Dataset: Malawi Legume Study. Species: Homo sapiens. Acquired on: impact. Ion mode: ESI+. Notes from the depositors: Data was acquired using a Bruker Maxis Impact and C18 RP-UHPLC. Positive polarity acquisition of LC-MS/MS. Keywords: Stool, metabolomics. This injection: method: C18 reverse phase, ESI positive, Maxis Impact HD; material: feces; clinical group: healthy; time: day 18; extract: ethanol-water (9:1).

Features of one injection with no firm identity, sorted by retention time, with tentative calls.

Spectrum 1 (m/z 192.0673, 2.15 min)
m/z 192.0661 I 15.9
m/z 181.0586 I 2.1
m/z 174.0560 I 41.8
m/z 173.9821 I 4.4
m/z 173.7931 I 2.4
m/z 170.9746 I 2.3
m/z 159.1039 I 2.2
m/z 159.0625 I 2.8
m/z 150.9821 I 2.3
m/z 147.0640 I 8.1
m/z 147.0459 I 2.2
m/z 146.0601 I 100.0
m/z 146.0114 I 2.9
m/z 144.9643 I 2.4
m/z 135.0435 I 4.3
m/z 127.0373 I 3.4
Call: [M+H]+ of C10H9NO3; best candidate, uncertain: (2-oxo-2,3-dihydro-1H-indol-3-yl)acetic acid, O=C(O)CC1C(O)=Nc2ccccc21. A better scan would help confirm this. Confidence 0.54.
Fragment ions: 192.0661 precursor | 174.0560 C10H8NO2+ | 146.0601 C9H8NO+ | 135.0435 C8H7O2+
Structure candidates for C10H9NO3 [M+H]+, most likely first: (2-oxo-2,3-dihydro-1H-indol-3-yl)acetic acid, O=C(O)CC1C(O)=Nc2ccccc21 (0.54) | 5-hydroxyindole-3-acetic acid, O=C(O)Cc1c[nH]c2ccc(O)cc12 (0.04) | something else (0.42)

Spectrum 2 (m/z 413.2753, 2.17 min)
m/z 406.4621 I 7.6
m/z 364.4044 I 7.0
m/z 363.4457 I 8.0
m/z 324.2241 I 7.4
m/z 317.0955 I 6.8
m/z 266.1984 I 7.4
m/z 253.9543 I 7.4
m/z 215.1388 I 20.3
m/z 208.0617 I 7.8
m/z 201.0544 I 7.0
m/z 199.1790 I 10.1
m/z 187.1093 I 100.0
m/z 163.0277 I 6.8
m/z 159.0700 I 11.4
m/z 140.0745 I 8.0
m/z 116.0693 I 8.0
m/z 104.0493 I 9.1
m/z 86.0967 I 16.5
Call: By mass alone: 104.0493 C7H6N+, 86.0967 C5H12N+. Often a marker: 86.0967 (leucine or isoleucine immonium); isomers are possible.

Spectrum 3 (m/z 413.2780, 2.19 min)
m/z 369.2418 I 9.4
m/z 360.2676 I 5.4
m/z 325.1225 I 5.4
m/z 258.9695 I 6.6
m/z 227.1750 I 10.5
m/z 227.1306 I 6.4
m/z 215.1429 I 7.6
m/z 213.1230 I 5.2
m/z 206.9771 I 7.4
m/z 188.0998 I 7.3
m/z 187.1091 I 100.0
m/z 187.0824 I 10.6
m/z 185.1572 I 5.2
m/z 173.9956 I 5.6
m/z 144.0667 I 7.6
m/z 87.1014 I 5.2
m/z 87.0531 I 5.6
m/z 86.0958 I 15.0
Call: Tentative composition C20H37N4O5+. Confidence 0.53.
Fragment ions: 227.1750 C12H23N2O2+ | 227.1306 C13H15N4+ | 215.1429 C15H19O+ | 213.1230 C10H17N2O3+ | 187.1091 C8H15N2O3+ | 187.0824 C6H11N4O3+ | 144.0667 C6H10NO3+ | 86.0958 C5H12N+
Structure candidates for C20H36N4O5 [M+H]+, most likely first: CCC(C)C(NC(=O)C(N)CC(C)C)C(=O)N1CCCC1C(=O)NC(C)C(=O)O (0.14) | CCC(C)C(N)C(=O)NC(C(=O)N1CCCC1C(=O)NC(C)C(=O)O)C(C)CC (in silico) (0.03) | something else (0.83)

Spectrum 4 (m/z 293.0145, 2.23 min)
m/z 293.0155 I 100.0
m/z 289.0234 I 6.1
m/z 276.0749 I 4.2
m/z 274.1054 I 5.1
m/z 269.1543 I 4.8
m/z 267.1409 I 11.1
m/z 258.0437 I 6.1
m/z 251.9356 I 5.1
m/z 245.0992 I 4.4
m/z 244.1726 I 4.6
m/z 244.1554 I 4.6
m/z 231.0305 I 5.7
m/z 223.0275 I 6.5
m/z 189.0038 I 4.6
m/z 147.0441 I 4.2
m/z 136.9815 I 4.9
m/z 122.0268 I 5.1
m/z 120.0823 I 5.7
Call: Tentative composition C9H10N4NaO2S2+. A better scan would help confirm this.

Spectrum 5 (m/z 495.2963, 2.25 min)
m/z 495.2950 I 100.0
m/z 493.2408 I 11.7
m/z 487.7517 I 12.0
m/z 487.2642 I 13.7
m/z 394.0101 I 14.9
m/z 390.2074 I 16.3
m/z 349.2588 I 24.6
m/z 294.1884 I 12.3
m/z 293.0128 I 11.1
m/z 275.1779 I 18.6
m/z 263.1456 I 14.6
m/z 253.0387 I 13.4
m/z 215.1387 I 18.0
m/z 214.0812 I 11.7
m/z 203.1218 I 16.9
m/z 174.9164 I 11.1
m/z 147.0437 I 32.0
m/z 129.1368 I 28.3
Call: Tentative composition C28H39N4O4+. A better scan would help confirm this.

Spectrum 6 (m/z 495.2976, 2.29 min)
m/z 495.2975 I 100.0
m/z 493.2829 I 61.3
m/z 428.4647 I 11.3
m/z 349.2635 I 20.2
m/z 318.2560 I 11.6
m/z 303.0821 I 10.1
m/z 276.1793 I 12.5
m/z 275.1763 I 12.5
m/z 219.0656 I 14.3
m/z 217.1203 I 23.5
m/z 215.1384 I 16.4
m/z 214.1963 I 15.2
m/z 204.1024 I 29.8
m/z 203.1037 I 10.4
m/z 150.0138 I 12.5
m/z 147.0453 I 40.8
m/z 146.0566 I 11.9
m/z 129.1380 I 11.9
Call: Composition C28H39N4O4+; not identified further. A better scan would help confirm this.

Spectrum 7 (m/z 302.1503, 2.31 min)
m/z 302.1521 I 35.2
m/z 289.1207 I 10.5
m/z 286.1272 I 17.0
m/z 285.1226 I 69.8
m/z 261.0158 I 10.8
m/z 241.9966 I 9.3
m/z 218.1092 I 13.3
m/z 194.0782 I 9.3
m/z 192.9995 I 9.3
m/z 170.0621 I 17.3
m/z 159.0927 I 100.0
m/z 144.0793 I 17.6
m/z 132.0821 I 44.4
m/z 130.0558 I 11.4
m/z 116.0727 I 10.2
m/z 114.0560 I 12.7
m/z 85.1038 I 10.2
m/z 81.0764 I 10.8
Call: [M+H]+ of C16H19N3O3; a weak lead is trp-pro, NC(Cc1c[nH]c2ccccc12)C(=O)N1CCCC1C(=O)O or something close to it.

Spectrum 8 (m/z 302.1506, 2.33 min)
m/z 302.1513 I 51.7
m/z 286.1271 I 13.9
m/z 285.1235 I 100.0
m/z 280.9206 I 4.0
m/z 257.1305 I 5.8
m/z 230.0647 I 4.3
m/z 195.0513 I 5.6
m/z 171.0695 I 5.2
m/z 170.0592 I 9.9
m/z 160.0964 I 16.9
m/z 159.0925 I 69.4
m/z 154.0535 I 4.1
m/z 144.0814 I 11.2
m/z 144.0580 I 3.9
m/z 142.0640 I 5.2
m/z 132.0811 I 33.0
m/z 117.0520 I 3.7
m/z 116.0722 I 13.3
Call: [M+H]+ of C16H19N3O3; probably trp-pro, NC(Cc1c[nH]c2ccccc12)C(=O)N1CCCC1C(=O)O or a near isomer. Likely class: Carboxylic acids and derivatives. Confidence 0.87.
Fragment ions: 302.1513 precursor | 285.1235 C16H17N2O3+ | 257.1305 C15H17N2O2+ | 159.0925 C10H11N2+ | 144.0814 C10H10N+ | 132.0811 C9H10N+
Structure candidates for C16H19N3O3 [M+H]+, most likely first: trp-pro, NC(Cc1c[nH]c2ccccc12)C(=O)N1CCCC1C(=O)O (0.87) | something else (0.13)

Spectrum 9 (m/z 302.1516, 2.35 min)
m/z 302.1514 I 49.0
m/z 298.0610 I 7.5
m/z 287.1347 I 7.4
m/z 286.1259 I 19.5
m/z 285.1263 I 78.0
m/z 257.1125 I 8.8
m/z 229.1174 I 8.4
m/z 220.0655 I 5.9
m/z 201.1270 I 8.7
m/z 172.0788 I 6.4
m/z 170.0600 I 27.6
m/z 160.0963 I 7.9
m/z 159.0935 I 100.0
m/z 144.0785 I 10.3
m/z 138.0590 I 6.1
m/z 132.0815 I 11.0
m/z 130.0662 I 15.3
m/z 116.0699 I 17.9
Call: Composition C16H20N3O3+; not identified further.

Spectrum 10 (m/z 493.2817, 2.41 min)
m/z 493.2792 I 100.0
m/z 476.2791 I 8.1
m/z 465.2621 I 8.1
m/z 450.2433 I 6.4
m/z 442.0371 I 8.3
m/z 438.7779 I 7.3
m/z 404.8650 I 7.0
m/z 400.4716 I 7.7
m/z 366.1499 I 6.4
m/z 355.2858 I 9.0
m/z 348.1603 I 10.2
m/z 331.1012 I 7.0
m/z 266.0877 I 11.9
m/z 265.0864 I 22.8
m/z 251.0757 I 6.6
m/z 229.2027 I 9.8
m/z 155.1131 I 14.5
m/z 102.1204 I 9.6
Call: Tentative composition C28H37N4O4+. A better scan would help confirm this.

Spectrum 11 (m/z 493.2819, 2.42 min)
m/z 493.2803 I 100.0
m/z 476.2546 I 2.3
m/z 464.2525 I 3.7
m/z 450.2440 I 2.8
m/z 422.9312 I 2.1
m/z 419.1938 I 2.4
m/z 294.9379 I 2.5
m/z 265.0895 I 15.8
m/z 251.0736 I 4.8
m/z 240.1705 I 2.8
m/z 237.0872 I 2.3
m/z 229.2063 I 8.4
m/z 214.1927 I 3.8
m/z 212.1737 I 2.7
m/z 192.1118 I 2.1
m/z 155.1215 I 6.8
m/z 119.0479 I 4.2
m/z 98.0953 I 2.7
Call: Composition C28H37N4O4+; not identified further. A better scan would help confirm this.

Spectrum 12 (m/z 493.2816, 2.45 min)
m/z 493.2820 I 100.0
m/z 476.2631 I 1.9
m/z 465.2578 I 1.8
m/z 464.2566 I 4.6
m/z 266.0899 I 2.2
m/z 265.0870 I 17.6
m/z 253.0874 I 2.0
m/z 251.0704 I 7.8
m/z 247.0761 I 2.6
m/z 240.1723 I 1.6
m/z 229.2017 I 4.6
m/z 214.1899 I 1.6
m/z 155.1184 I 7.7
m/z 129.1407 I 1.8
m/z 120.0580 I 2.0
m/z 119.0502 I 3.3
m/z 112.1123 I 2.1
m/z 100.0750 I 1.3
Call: [M+H]+ of C28H36N4O4; a weak lead is O=C1CC2NCCCNCCCCN(CCCN1)C(=O)C1c3c(cccc32)OC1c1ccc(O)cc1 or something close to it. Confidence 0.51.
Fragment ions: 493.2820 precursor | 464.2566 C27H34N3O4+ | 265.0870 C17H13O3+ | 253.0874 C16H13O3+ | 251.0704 C16H11O3+ | 247.0761 C17H11O2+ | 240.1723 C12H22N3O2+ | 229.2017 C11H25N4O+ | 155.1184 C8H15N2O+ | 120.0580 C8H8O+• | 119.0502 C8H7O+ | 112.1123 C7H14N+
Structure candidates for C28H36N4O4 [M+H]+, most likely first: O=C1C2c3cc(ccc3OC2c2ccc(O)cc2)C2CC(O)=NCCCN1CCCCNCCCN2 (0.27) | O=C1CC2NCCCNCCCCN(CCCN1)C(=O)C=Cc1ccc(O)c(c1)Oc1ccc2cc1 (0.15) | O=C1CC2NCCCNCCCCN(CCCN1)C(=O)C1c3c(cccc32)OC1c1ccc(O)cc1 (0.14) | something else (0.44)

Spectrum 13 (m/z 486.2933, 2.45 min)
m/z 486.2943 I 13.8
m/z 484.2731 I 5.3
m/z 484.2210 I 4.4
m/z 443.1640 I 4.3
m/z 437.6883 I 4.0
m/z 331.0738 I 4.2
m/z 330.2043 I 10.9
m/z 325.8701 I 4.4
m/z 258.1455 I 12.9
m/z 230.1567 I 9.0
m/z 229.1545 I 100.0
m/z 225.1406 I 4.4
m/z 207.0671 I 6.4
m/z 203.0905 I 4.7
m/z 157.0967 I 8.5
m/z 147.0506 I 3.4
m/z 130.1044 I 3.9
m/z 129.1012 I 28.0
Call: Tentative composition C22H40N5O7+. Confidence 0.53.
Fragment ions: 486.2943 precursor | 330.2043 C15H28N3O5+ | 258.1455 C11H20N3O4+ | 229.1545 C11H21N2O3+ | 225.1406 C15H17N2+ | 207.0671 C12H7N4+

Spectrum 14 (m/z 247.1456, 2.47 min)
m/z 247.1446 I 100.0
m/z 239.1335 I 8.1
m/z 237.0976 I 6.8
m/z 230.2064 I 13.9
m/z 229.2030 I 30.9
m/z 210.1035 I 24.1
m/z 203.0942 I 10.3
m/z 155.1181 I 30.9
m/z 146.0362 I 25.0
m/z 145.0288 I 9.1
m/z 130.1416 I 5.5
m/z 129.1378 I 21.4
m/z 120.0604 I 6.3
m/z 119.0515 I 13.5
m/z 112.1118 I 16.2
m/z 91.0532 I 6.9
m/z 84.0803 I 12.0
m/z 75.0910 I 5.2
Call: Tentative composition C14H19N2O2+. A better scan would help confirm this.

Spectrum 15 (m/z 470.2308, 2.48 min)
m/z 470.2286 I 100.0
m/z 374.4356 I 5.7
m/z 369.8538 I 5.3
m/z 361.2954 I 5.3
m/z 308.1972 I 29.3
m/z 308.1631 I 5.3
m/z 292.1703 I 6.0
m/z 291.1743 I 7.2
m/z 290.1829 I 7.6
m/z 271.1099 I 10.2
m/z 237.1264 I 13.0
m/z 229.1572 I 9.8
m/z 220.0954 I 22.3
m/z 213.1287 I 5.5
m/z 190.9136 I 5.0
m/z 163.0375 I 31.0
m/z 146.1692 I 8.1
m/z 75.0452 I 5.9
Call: [M+H]+ of C25H31N3O6; probably Di-caffeoyl-spermidine, O=C(C=Cc1ccc(O)c(O)c1)NCCCCNCCCNC(=O)C=Cc1ccc(O)c(O)c1 or a near isomer. Confidence 0.74.
Fragment ions: 470.2286 precursor | 308.1972 C16H26N3O3+ | 292.1703 C20H22NO+ | 291.1743 C21H23O+ | 271.1099 C15H15N2O3+ | 237.1264 C15H15N3+• | 229.1572 C14H19N3+• | 213.1287 C15H17O+ | 163.0375 C7H5N3O2+• | 75.0452 C3H7O2+
Structure candidates for C25H31N3O6 [M+H]+, most likely first: Di-caffeoyl-spermidine, O=C(C=Cc1ccc(O)c(O)c1)NCCCCNCCCNC(=O)C=Cc1ccc(O)c(O)c1 (0.23) | NCCCCN(CCCNC(=O)C=Cc1ccc(O)c(O)c1)C(=O)C=Cc1ccc(O)c(O)c1 (0.03) | NCCCCNCCCN(C(=O)C=Cc1ccc(O)c(O)c1)C(=O)C=Cc1ccc(O)c(O)c1 (0.03) | something else (0.71)
